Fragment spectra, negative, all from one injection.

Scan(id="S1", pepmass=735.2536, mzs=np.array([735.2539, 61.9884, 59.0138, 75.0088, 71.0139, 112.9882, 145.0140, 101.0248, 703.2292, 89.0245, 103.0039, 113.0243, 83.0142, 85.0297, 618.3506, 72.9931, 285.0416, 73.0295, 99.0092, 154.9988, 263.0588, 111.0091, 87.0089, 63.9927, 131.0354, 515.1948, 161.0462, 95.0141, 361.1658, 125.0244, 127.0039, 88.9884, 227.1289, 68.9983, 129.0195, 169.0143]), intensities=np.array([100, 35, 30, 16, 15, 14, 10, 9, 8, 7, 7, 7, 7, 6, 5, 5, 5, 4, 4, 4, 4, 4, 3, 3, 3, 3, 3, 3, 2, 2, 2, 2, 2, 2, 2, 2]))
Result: Neutral losses: CH4O to 703.2292. Fragments with one fitting formula: 161.0462 C6H9O5-, 131.0354 C5H7O4-, 129.0195 C5H5O4-, 127.0039 C5H3O4-, 125.0244 C6H5O3-, 113.0243 C5H5O3-, 111.0091 C5H3O3-, 103.0039 C3H3O4-, 101.0248 C4H5O3-, 99.0092 C4H3O3-, 95.0141 C5H3O2-, 89.0245 C3H5O3-, 87.0089 C3H3O3-, 85.0297 C4H5O2-, 83.0142 C4H3O2-, 75.0088 C2H3O3-, 73.0295 C3H5O2-, 72.9931 C2HO3-, 71.0139 C3H3O2-, 59.0138 C2H3O2-. CE 27.5.

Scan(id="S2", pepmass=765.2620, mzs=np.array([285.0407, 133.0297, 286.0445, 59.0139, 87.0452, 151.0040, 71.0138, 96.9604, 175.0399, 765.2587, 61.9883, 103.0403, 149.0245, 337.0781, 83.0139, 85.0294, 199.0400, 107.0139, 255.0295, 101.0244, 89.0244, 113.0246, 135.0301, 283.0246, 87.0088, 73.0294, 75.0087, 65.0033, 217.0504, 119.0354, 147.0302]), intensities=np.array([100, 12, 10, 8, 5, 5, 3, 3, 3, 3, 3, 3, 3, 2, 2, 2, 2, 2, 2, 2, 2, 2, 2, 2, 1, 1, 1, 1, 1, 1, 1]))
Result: Ion formula probably C36H45O18-. CE 27.5.
Assigned peaks: 59.0139: C2H3O2-; 87.0452: C4H7O2-; 133.0297: C8H5O2-; 285.0407: C15H9O6-; 765.2587: C36H45O18- (precursor)

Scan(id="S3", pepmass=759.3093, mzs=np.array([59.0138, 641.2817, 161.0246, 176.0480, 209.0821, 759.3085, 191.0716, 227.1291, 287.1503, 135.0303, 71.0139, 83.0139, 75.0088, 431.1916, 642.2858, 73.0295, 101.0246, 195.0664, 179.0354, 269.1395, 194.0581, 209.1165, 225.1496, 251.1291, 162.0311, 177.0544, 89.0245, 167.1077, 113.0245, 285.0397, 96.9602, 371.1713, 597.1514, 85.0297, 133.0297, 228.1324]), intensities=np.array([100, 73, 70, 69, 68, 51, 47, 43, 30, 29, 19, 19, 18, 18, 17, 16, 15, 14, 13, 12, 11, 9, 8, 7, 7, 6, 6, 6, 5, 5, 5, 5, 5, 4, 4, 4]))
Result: Ion formula probably C35H51O18-. CE 27.5.
Assigned peaks: 59.0138: C2H3O2-; 71.0139: C3H3O2-; 73.0295: C3H5O2-; 75.0088: C2H3O3-; 83.0139: C4H3O2-; 85.0297: C4H5O2-; 89.0245: C3H5O3-; 101.0246: C4H5O3-; 113.0245: C5H5O3-; 133.0297: C8H5O2-; 135.0303: C4H7O5-; 161.0246: C9H5O3-; 167.1077: C10H15O2-; 176.0480: C10H8O3-•; 179.0354: C9H7O4-; 191.0716: C11H11O3-; 194.0581: C10H10O4-•; 195.0664: C10H11O4-; 209.0821: C11H13O4-; 225.1496: C13H21O3-; 227.1291: C12H19O4-; 251.1291: C14H19O4-; 269.1395: C14H21O5-; 287.1503: C14H23O6-; 371.1713: C18H27O8-; 641.2817: C31H45O14-; 759.3085: C35H51O18- (precursor)

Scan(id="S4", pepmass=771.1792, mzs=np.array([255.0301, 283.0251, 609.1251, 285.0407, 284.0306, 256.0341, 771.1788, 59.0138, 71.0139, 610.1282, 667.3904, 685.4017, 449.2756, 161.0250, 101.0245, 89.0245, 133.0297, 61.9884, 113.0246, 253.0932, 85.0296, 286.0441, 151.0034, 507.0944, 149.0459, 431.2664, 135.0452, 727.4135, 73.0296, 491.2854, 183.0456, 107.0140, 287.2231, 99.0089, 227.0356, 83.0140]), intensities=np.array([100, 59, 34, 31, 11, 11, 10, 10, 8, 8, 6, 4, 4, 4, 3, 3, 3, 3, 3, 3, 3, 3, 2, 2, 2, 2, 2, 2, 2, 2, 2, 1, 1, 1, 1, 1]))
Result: Tentatively O=C(C=Cc1ccc(O)c(O)c1)OCC1OC(Oc2c(-c3ccc(O)cc3)oc3cc(OC4OC(CO)C(O)C(O)C4O)cc(O)c3c2=O)C(O)C(O)C1O or a related isomer (C36H36O19, [M-H]-). CE 27.5.
Assigned peaks: 59.0138: C2H3O2-; 71.0139: C3H3O2-; 285.0407: C15H9O6-; 609.1251: C30H25O14-; 771.1788: C36H35O19- (precursor)
Candidates for C36H36O19 [M-H]-, with the chance of each: O=C(C=Cc1ccc(O)c(O)c1)OCC1OC(Oc2c(-c3ccc(O)cc3)oc3cc(OC4OC(CO)C(O)C(O)C4O)cc(O)c3c2=O)C(O)C(O)C1O: 0.39; none of these: 0.61

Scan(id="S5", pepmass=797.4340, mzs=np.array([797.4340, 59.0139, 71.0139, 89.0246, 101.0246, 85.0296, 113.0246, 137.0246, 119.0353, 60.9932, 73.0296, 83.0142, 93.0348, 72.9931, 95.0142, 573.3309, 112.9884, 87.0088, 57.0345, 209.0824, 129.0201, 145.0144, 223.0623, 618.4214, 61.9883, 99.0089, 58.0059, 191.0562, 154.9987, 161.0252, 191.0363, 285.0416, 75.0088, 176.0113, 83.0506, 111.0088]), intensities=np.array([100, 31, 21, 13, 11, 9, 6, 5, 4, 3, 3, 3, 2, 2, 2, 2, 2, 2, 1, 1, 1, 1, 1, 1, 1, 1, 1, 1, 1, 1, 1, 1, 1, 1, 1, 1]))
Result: Ion C41H65O15-, likely [M-H]- of C41H66O15; structure open. Likely class: Steroids and steroid derivatives. CE 27.5.
Assigned peaks: 57.0345: C3H5O-; 59.0139: C2H3O2-; 60.9932: CHO3-; 71.0139: C3H3O2-; 72.9931: C2HO3-; 73.0296: C3H5O2-; 83.0142: C4H3O2-; 85.0296: C4H5O2-; 87.0088: C3H3O3-; 89.0246: C3H5O3-; 93.0348: C6H5O-; 95.0142: C5H3O2-; 101.0246: C4H5O3-; 112.9884: C4HO4-; 113.0246: C5H5O3-; 119.0353: C4H7O4-; 129.0201: C5H5O4-; 137.0246: C7H5O3-; 145.0144: C5H5O5-; 209.0824: C11H13O4-; 223.0623: C11H11O5-; 573.3309: C29H49O11-; 797.4340: C41H65O15- (precursor)

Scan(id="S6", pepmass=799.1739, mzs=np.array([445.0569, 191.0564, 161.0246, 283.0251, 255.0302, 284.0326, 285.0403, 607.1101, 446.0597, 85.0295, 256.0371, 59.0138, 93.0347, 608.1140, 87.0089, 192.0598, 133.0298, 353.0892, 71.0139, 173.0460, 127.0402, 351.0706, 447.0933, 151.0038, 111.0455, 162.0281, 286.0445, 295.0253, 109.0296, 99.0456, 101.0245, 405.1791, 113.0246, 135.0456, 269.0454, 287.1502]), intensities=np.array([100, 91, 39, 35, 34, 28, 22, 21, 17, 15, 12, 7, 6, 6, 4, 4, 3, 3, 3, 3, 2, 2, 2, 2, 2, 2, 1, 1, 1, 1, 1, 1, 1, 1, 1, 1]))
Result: Ion formula probably C37H35O20-. CE 27.5.
Assigned peaks: 59.0138: C2H3O2-; 85.0295: C4H5O2-; 87.0089: C3H3O3-; 93.0347: C6H5O-; 161.0246: C9H5O3-; 191.0564: C7H11O6-; 284.0326: C15H8O6-•; 285.0403: C15H9O6-; 445.0569: C24H13O9-; 607.1101: C30H23O14-

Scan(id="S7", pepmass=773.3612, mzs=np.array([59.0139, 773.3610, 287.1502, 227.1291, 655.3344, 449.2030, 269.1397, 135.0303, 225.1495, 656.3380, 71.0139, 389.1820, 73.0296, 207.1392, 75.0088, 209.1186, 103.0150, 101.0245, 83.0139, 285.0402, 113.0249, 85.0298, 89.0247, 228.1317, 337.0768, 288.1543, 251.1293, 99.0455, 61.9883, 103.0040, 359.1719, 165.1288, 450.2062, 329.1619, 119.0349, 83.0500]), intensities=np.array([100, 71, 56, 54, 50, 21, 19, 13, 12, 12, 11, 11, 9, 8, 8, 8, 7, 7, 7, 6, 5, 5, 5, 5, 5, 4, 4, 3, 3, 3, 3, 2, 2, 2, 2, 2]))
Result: Ion formula probably C37H57O17-. CE 27.5.
Assigned peaks: 59.0139: C2H3O2-; 71.0139: C3H3O2-; 73.0296: C3H5O2-; 75.0088: C2H3O3-; 83.0139: C4H3O2-; 85.0298: C4H5O2-; 89.0247: C3H5O3-; 101.0245: C4H5O3-; 113.0249: C5H5O3-; 135.0303: C4H7O5-; 207.1392: C13H19O2-; 209.1186: C12H17O3-; 225.1495: C13H21O3-; 227.1291: C12H19O4-; 269.1397: C14H21O5-; 285.0402: C15H9O6-; 287.1502: C14H23O6-; 389.1820: C18H29O9-; 449.2030: C20H33O11-; 655.3344: C33H51O13-; 773.3610: C37H57O17- (precursor)

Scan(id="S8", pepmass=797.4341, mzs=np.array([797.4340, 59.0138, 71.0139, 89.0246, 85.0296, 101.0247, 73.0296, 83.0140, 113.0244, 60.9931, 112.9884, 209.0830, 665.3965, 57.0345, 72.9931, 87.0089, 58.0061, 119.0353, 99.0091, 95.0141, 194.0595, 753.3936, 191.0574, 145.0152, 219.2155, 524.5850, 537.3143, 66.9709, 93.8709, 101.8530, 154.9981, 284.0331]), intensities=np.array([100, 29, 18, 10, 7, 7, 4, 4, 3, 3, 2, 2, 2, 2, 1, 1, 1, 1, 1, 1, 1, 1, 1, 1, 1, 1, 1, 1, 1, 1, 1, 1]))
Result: Ion C41H65O15-, likely [M-H]- of C41H66O15; structure open. Likely class: Steroids and steroid derivatives. CE 27.5.
Assigned peaks: 57.0345: C3H5O-; 59.0138: C2H3O2-; 60.9931: CHO3-; 71.0139: C3H3O2-; 72.9931: C2HO3-; 73.0296: C3H5O2-; 83.0140: C4H3O2-; 85.0296: C4H5O2-; 87.0089: C3H3O3-; 89.0246: C3H5O3-; 101.0247: C4H5O3-; 112.9884: C4HO4-; 113.0244: C5H5O3-; 119.0353: C4H7O4-; 209.0830: C11H13O4-; 797.4340: C41H65O15- (precursor)

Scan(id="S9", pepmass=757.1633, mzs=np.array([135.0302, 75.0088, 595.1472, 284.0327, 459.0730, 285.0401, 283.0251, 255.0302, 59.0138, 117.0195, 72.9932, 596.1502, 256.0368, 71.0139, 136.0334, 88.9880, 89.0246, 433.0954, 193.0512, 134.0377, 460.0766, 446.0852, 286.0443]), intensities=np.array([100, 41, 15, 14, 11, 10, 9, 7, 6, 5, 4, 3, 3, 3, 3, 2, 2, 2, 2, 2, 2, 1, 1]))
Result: Fragments with one fitting formula: 117.0195 C4H5O4-, 75.0088 C2H3O3-, 59.0138 C2H3O2-. CE 27.5.

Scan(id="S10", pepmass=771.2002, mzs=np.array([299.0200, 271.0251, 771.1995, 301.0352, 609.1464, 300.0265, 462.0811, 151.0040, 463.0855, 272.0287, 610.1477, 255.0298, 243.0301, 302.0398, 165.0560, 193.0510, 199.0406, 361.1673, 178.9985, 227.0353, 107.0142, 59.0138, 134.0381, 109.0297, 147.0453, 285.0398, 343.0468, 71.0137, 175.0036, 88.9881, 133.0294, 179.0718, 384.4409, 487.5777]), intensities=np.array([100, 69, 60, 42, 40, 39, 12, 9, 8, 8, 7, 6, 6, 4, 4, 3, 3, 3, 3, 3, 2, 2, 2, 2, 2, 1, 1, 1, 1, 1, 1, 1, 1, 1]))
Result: Tentatively Quercetin 3-galactoside-7-neohesperidoside, CC1OC(OC2C(Oc3cc(O)c4c(=O)c(OC5OC(CO)C(O)C(O)C5O)c(-c5ccc(O)c(O)c5)oc4c3)OC(CO)C(O)C2O)C(O)C(O)C1O or a related isomer (C33H40O21, [M-H]-). CE 27.5.
Assigned peaks: 243.0301: C13H7O5-; 301.0352: C15H9O7-; 462.0811: C21H18O12-•; 609.1464: C27H29O16-; 771.1995: C33H39O21- (precursor)
Candidates for C33H40O21 [M-H]-, with the chance of each: CC1OC(Oc2c(-c3ccc(O)c(O)c3)oc3cc(OC4OC(CO)C(O)C(O)C4O)cc(O)c3c2=O)C(OC2OC(CO)C(O)C(O)C2O)C(O)C1O: 0.20; CC1OC(OC2C(Oc3c(-c4ccc(O)c(O)c4)oc4cc(OC5OC(CO)C(O)C(O)C5O)cc(O)c4c3=O)OC(CO)C(O)C2O)C(O)C(O)C1O: 0.15; Quercetin 3-galactoside-7-neohesperidoside, CC1OC(OC2C(Oc3cc(O)c4c(=O)c(OC5OC(CO)C(O)C(O)C5O)c(-c5ccc(O)c(O)c5)oc4c3)OC(CO)C(O)C2O)C(O)C(O)C1O: 0.13; quercetin 3-rutinoside-7-galactoside, CC1OC(OCC2OC(Oc3c(-c4ccc(O)c(O)c4)oc4cc(OC5OC(CO)C(O)C(O)C5O)cc(O)c4c3=O)C(O)C(O)C2O)C(O)C(O)C1O: 0.12; none of these: 0.40

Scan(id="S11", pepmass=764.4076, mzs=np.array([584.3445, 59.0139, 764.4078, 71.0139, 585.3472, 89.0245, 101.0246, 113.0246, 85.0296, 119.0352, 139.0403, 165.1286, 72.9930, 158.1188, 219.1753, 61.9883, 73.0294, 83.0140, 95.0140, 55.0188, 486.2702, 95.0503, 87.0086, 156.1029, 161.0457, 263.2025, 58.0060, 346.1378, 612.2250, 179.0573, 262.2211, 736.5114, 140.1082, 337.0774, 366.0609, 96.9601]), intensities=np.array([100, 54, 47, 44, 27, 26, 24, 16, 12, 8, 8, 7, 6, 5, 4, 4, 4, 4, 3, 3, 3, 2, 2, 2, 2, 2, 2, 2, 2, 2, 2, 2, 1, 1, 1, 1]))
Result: Neutral losses: C6H12O6 to 584.3445. Fragments with one fitting formula: 165.1286 C11H17O-, 158.1188 C8H16NO2-, 139.0403 C7H7O3-, 119.0352 C4H7O4-, 113.0246 C5H5O3-, 101.0246 C4H5O3-, 89.0245 C3H5O3-, 85.0296 C4H5O2-, 72.9930 C2HO3-, 71.0139 C3H3O2-, 59.0139 C2H3O2-. CE 27.5.

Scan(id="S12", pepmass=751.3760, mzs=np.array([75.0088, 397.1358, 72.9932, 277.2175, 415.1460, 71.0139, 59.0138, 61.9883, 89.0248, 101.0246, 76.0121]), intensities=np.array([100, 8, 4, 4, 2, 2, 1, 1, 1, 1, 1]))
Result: Formula candidates: C35H59O17- (91% of fragment height). Under C35H59O17-: main product ions: 397.1358 C15H25O12-, 75.0088 C2H3O3-, 72.9932 C2HO3-. CE 27.5.

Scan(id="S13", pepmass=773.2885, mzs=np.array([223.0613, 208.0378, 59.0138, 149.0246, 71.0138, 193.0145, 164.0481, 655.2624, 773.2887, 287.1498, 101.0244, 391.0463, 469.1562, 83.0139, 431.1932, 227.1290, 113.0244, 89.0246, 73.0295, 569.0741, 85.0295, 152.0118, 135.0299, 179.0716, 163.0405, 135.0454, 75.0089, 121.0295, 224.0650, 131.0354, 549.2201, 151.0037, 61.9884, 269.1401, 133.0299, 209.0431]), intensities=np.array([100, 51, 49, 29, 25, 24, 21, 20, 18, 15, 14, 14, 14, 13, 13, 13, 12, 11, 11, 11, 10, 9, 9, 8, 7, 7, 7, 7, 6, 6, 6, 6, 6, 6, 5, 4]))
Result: Ion C35H49O19-, likely [M-H]- of C35H50O19; structure open. CE 27.5.
Assigned peaks: 59.0138: C2H3O2-; 71.0138: C3H3O2-; 73.0295: C3H5O2-; 75.0089: C2H3O3-; 83.0139: C4H3O2-; 85.0295: C4H5O2-; 89.0246: C3H5O3-; 101.0244: C4H5O3-; 113.0244: C5H5O3-; 121.0295: C7H5O2-; 131.0354: C5H7O4-; 133.0299: C8H5O2-; 135.0299: C4H7O5-; 135.0454: C8H7O2-; 149.0246: C8H5O3-; 163.0405: C9H7O3-; 164.0481: C9H8O3-•; 179.0716: C10H11O3-; 193.0145: C9H5O5-; 208.0378: C10H8O5-•; 223.0613: C11H11O5-; 227.1290: C12H19O4-; 269.1401: C14H21O5-; 287.1498: C14H23O6-; 391.0463: C21H11O8-; 431.1932: C20H31O10-; 469.1562: C18H29O14-; 549.2201: C24H37O14-; 655.2624: C31H43O15-; 773.2887: C35H49O19- (precursor)

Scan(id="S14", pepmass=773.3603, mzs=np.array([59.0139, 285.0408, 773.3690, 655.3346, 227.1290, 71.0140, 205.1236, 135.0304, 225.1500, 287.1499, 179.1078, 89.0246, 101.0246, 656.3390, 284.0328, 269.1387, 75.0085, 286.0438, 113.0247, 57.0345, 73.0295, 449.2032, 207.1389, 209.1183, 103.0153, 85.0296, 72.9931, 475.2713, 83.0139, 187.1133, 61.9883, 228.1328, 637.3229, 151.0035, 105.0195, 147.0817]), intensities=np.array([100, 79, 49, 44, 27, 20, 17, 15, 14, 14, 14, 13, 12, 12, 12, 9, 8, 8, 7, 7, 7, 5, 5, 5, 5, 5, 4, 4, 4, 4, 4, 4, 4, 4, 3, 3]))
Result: Ion formula probably C37H57O17-. CE 27.5.
Assigned peaks: 57.0345: C3H5O-; 59.0139: C2H3O2-; 71.0140: C3H3O2-; 72.9931: C2HO3-; 73.0295: C3H5O2-; 75.0085: C2H3O3-; 83.0139: C4H3O2-; 85.0296: C4H5O2-; 89.0246: C3H5O3-; 101.0246: C4H5O3-; 113.0247: C5H5O3-; 135.0304: C4H7O5-; 179.1078: C11H15O2-; 187.1133: C13H15O-; 205.1236: C13H17O2-; 207.1389: C13H19O2-; 209.1183: C12H17O3-; 225.1500: C13H21O3-; 227.1290: C12H19O4-; 284.0328: C15H8O6-•; 285.0408: C15H9O6-; 287.1499: C14H23O6-; 449.2032: C20H33O11-; 475.2713: C27H39O7-; 655.3346: C33H51O13-; 773.3690: C37H57O17- (precursor)

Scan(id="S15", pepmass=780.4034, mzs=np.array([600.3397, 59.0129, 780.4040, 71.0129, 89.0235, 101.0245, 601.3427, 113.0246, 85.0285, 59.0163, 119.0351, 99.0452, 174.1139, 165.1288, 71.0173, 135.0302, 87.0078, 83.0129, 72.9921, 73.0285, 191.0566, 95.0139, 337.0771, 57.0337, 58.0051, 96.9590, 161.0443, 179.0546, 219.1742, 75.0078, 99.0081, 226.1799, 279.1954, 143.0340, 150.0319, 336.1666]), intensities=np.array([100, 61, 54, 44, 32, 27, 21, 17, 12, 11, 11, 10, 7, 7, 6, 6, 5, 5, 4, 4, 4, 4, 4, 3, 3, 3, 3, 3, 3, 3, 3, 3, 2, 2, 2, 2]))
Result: Neutral losses: C6H12O6 to 600.3397. Fragments with one fitting formula: 174.1139 C8H16NO3-, 165.1288 C11H17O-, 119.0351 C4H7O4-, 113.0246 C5H5O3-, 101.0245 C4H5O3-, 99.0452 C5H7O2-. CE 27.5.

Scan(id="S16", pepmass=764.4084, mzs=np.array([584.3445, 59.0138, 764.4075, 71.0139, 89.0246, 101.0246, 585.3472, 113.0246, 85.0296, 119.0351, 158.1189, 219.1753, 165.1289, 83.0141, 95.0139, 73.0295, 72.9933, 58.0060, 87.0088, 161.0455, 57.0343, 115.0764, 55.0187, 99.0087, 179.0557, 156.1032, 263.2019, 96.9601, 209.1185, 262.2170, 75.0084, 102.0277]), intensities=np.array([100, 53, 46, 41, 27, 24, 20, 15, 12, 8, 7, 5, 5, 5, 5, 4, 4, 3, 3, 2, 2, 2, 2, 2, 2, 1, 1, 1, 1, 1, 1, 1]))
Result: Neutral losses: C6H12O6 to 584.3445. Fragments with one fitting formula: 158.1189 C8H16NO2-, 119.0351 C4H7O4-, 113.0246 C5H5O3-, 101.0246 C4H5O3-, 89.0246 C3H5O3-, 85.0296 C4H5O2-, 71.0139 C3H3O2-, 59.0138 C2H3O2-. CE 27.5.

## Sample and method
Species named by the depositors: Platycodon grandiflorus
Instrument: Q Exactive
Project: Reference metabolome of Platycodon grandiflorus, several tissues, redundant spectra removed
